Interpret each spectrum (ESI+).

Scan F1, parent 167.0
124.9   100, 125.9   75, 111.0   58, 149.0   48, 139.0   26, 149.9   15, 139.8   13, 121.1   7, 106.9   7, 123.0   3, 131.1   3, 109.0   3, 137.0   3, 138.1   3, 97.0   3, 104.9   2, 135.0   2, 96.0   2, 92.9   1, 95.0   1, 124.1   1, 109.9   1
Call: Likely inorganic or metal-containing ion. Confidence 0.65. RT 34 s.

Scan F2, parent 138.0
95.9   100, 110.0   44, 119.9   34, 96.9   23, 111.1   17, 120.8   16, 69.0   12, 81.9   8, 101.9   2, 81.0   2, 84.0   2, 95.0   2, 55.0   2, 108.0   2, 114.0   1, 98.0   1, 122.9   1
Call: Likely inorganic or metal-containing ion. Confidence 0.65. RT 53 s.

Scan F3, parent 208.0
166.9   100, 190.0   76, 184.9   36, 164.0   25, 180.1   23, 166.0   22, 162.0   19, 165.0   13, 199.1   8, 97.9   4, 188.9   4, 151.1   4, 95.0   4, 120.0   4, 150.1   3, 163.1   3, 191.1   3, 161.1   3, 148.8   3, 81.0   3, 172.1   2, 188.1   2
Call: Likely inorganic or metal-containing ion. Confidence 0.65. RT 72 s.

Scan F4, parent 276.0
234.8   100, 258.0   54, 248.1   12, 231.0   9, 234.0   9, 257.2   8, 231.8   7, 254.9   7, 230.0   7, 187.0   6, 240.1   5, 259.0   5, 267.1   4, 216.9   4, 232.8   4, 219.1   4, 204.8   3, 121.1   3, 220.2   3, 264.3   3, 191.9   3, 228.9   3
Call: Likely inorganic or metal-containing ion. Confidence 0.65. RT 73 s.

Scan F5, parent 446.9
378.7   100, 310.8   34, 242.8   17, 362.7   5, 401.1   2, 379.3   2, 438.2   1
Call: Likely inorganic or metal-containing ion. Confidence 0.65. RT 87 s.

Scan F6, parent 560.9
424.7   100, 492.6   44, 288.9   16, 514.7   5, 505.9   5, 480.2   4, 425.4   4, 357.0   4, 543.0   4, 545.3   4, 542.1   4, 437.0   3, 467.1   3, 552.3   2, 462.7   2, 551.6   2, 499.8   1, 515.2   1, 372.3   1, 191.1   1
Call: Likely inorganic or metal-containing ion. Confidence 0.65. RT 89 s.

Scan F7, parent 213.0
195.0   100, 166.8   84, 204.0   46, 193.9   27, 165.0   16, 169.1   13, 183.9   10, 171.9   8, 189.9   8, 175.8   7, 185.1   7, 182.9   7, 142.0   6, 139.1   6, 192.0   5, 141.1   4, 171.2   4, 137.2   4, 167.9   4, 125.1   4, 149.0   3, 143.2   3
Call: Likely inorganic or metal-containing ion. Confidence 0.65. RT 94 s.

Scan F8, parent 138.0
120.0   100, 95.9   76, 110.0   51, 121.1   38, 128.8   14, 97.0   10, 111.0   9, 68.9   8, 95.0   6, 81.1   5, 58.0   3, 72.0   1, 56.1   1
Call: Likely inorganic or metal-containing ion. Confidence 0.65. RT 155 s.

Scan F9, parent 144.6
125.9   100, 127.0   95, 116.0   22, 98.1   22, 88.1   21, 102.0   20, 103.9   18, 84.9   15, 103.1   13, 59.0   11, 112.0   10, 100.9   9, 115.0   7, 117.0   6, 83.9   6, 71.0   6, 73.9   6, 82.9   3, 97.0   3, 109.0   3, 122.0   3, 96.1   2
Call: Likely inorganic or metal-containing ion. Confidence 0.65. RT 296 s.

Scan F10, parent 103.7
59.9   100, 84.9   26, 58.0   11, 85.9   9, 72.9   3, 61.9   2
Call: Likely inorganic or metal-containing ion. Confidence 0.65. RT 326 s.

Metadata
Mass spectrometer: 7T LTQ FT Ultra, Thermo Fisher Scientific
Run type: pooled QC
Method: reverse phase LC, positive ESI, FT-ICR
Data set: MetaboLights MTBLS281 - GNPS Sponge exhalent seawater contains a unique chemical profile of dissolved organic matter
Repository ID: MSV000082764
